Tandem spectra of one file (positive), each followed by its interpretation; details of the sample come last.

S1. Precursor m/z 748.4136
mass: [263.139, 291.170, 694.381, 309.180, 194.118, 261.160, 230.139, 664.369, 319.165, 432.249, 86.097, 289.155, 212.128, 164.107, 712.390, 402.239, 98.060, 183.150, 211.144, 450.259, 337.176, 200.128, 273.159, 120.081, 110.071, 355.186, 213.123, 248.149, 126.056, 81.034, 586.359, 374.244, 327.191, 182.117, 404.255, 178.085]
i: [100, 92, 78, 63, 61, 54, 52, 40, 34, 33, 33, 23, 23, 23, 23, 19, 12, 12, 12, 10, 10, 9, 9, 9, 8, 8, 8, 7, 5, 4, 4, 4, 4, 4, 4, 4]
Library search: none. No confident formula. Mass differences fit 2 H2O to 712.390, 3 H2O to 694.381. By mass alone: 164.107 C10H14NO+, 120.081 C8H10N+, 86.097 C5H12N+. tR 192 s.

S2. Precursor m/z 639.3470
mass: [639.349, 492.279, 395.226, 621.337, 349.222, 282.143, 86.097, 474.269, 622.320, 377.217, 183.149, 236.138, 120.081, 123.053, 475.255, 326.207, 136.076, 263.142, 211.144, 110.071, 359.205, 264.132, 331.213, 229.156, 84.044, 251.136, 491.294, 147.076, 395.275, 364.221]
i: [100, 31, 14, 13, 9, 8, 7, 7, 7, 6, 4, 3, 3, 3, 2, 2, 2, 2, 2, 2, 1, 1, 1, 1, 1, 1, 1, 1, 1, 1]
annotation: ["precursor", null, null, "C31H46N6NaO6+ (loss of H2O)", null, "C11H21N3NaO4+", "C5H12N+", null, "C31H45N5NaO7+ (loss of NH3)", null, "C10H19N2O+", "C10H19N3NaO2+", "C8H10N+", "C4H8N2NaO+", null, null, "C8H10NO+", null, "C11H19N2O2+", "C5H8N3+", null, null, null, null, null, null, null, null, null, null]
Ion C31H48N6NaO7+, likely [M+Na]+ of C31H48N6O7; structure open. Another ion of the same compound would help confirm this. Estimated probability 0.87. tR 192 s.

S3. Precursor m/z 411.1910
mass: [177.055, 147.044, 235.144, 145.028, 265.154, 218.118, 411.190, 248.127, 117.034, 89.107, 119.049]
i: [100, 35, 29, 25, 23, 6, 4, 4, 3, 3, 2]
annotation: ["C10H9O3+ feruloyl acylium", "C9H7O2+ coumaroyl acylium", "C13H19N2O2+ (piece *NCCCCNC(=O)C=Cc1ccc(O)cc1)", "C9H5O2+", "C14H21N2O3+ (loss of C9H6O2)", "C13H16NO2+ (piece *CCCCNC(=O)C=Cc1ccc(O)cc1)", "precursor", null, null, null, null]
[M+H]+ of C23H26N2O5, probably COc1cc(C=CC(=O)NCCCCNC(=O)C=Cc2ccc(O)cc2)ccc1O. Estimated probability 0.73. tR 193 s.
Candidates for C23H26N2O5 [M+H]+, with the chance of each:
- COc1cc(C=CC(=O)NCCCCNC(=O)C=Cc2ccc(O)cc2)ccc1O: 0.73
- Coumaroyl feruloylputrescine, COc1cc(C=CC(=O)N(CCCCN)C(=O)C=Cc2ccc(O)cc2)ccc1O: 0.04
- other: 0.23

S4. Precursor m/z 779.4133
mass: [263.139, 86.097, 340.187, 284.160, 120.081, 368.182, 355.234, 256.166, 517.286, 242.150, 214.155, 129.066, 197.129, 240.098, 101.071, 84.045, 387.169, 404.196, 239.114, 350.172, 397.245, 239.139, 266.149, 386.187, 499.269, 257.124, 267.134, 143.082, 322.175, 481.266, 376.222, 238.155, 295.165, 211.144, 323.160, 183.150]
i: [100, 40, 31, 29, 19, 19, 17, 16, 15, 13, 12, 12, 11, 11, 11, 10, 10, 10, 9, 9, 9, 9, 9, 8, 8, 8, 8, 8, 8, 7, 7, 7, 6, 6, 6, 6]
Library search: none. No confident formula. By mass alone: 120.081 C8H10N+, 101.071 C4H9N2O+, 86.097 C5H12N+, 84.045 C4H6NO+. tR 194 s.

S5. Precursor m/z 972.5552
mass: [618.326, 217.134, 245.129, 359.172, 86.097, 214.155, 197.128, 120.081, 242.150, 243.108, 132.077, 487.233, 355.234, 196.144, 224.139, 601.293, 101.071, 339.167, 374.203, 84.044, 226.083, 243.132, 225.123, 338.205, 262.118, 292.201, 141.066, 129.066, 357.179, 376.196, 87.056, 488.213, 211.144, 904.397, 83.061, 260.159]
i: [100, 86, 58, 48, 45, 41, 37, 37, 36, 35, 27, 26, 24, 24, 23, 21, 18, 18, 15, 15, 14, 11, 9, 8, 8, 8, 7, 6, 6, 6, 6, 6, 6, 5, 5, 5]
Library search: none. No confident formula. By mass alone: 129.066 C5H9N2O2+, 120.081 C8H10N+, 101.071 C4H9N2O+, 87.056 C3H7N2O+, 86.097 C5H12N+, 84.044 C4H6NO+. tR 194 s.

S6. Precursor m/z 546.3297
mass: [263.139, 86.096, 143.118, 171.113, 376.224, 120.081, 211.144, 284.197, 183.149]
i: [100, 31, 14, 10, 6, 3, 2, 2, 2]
annotation: ["C14H19N2O3+", "C5H12N+", "C7H15N2O+", "C8H15N2O2+", "C20H30N3O4+ (loss of C8H14N2O2)", null, null, null, null]
Ion C28H44N5O6+, likely [M+H]+ of C28H43N5O6; structure open. Estimated probability 0.86. tR 196 s.

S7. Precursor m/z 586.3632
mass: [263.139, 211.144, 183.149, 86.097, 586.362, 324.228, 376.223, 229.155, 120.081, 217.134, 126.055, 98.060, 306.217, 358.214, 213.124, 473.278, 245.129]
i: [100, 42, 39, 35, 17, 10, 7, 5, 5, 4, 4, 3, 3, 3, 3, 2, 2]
annotation: ["C14H19N2O3+", "C11H19N2O2+", "C10H19N2O+", "C5H12N+", "precursor", "C17H30N3O3+", "C20H30N3O4+", "C11H21N2O3+", "C8H10N+", "C13H17N2O+", null, null, null, null, null, null, null]
Tentatively CC(C)CC(N)C(=O)N1CCCC1C(=O)NC(CC(C)C)C(=O)N1CCCC1C(=O)NC(Cc1ccccc1)C(=O)O or a related isomer (C31H47N5O6, [M+H]+). Estimated probability 0.52. tR 196 s.
Candidates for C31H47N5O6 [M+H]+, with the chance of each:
- CC(C)CC(N)C(=O)N1CCCC1C(=O)NC(CC(C)C)C(=O)N1CCCC1C(=O)NC(Cc1ccccc1)C(=O)O: 0.34
- other: 0.66

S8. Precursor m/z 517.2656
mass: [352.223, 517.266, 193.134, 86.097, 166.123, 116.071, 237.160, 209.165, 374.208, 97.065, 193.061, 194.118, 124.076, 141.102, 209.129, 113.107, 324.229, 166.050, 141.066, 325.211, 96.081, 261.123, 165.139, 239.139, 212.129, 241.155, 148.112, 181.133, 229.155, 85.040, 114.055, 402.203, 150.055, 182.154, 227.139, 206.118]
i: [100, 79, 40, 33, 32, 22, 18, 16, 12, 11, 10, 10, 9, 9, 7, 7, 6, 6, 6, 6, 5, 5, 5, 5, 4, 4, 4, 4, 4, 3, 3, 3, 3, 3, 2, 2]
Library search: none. No confident formula. By mass alone: 166.123 C10H16NO+, 141.066 C6H9N2O2+, 116.071 C5H10NO2+, 113.107 C6H13N2+, 86.097 C5H12N+. tR 197 s.

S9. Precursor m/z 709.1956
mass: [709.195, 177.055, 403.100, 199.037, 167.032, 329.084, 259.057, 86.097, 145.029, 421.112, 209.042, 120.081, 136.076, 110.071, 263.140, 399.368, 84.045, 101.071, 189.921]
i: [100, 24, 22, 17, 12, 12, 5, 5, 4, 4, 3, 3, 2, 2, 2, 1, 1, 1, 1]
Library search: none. No confident formula. By mass alone: 120.081 C8H10N+, 110.071 C5H8N3+, 86.097 C5H12N+. tR 197 s.

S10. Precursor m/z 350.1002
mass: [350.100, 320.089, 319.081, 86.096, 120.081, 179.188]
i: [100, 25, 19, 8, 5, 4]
annotation: ["precursor", "C17H15NNaO4+ (loss of CH2O)", "C17H14NNaO4+•", null, "C8H10N+", null]
Best ion formula, uncertain: C18H17NNaO5+. Estimated probability 0.51. tR 198 s.

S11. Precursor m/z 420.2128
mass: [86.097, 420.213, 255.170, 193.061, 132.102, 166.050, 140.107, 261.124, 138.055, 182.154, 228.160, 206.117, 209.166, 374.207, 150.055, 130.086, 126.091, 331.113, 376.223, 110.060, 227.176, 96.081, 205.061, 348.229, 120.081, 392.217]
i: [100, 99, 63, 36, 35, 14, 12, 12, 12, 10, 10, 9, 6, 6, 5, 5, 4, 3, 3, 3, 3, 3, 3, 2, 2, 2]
annotation: ["C5H12N+", "precursor", "C13H23N2O3+ (loss of C8H7NO3)", "C9H9N2O3+", "C6H14NO2+", "C8H8NO3+", "C8H14NO+", "C14H17N2O3+ (loss of C7H13NO3)", "C7H8NO2+", "C11H20NO+", "C12H22NO3+ (loss of C9H8N2O3)", "C12H16NO2+", "C12H21N2O+", "C20H28N3O4+ (loss of CH2O2)", "C8H8NO2+", "C6H12NO2+", null, null, null, null, null, null, null, null, null, null]
Best ion formula, uncertain: C21H30N3O6+. Estimated probability 0.51. tR 199 s.

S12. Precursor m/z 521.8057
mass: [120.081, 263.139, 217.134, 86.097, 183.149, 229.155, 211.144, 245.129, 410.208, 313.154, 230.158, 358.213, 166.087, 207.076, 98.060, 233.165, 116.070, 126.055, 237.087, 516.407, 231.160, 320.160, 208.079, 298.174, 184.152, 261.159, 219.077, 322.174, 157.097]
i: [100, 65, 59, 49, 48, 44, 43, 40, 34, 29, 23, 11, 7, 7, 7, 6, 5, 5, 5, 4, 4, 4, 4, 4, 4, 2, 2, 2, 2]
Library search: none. No confident formula. By mass alone: 120.081 C8H10N+, 116.070 C5H10NO2+, 86.097 C5H12N+. tR 199 s.

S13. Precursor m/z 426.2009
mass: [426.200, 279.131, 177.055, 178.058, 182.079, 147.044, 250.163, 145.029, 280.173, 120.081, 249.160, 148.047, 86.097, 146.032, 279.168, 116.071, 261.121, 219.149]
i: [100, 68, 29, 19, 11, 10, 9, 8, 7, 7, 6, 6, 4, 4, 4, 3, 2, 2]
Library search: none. No confident formula. By mass alone: 120.081 C8H10N+, 86.097 C5H12N+. tR 202 s.

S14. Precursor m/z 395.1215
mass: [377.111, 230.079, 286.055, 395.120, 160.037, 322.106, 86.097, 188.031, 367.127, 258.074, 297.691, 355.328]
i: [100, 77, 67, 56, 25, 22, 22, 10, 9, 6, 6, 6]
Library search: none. Candidate ion formulas, none certain: C14H24N2O9P+ (score 0.67, explains 91%); C19H20N2NaO6+ (score 0.16, explains 91%); C19H18F3N2O4+ (score 0.10, explains 91%). The first would be C14H23N2O9P as [M+H]+. Under C14H24N2O9P+: fragment formulas: 377.111 C14H22N2O8P+, 367.127 C13H24N2O8P+, 322.106 C12H21NO7P+, 258.074 C7H17NO7P+, 230.079 C6H17NO6P+, 188.031 C3H11NO6P+, 160.037 C2H11NO5P+, 86.097 C5H12N+. Mass differences fit H2O to 377.111. tR 202 s.

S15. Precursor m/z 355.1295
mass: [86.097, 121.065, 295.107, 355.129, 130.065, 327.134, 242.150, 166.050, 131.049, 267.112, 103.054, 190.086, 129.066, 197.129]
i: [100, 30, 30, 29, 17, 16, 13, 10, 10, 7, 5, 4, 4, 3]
annotation: ["C5H12N+", "C8H9O+", "C17H15N2O3+ (loss of C2H4O2)", "precursor", "C9H8N+", "C18H19N2O4+ (loss of CO)", null, "C8H8NO3+ (loss of C11H11NO2)", "C9H7O+", "C16H15N2O2+ (loss of C3H4O3)", "C8H7+", "C11H12NO2+ (loss of C8H7NO3)", null, null]
Best ion formula, uncertain: C19H19N2O5+. Estimated probability 0.51. tR 202 s.

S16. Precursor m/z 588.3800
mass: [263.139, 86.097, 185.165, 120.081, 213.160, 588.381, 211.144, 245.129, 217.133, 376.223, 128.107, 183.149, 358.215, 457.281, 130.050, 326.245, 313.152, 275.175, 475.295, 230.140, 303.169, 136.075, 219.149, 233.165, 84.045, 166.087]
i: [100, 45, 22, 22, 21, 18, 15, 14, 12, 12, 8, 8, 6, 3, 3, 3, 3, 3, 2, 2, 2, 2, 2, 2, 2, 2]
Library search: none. No confident formula. By mass alone: 120.081 C8H10N+, 86.097 C5H12N+. tR 203 s.

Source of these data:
Sample origin: Zea mays, Bacillus subtilis
Mass spectrometer: Q-Exactive
Preparation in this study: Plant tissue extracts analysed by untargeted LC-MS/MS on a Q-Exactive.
Material: seed
Time: time point T3
Dataset: Corn Time Laps II
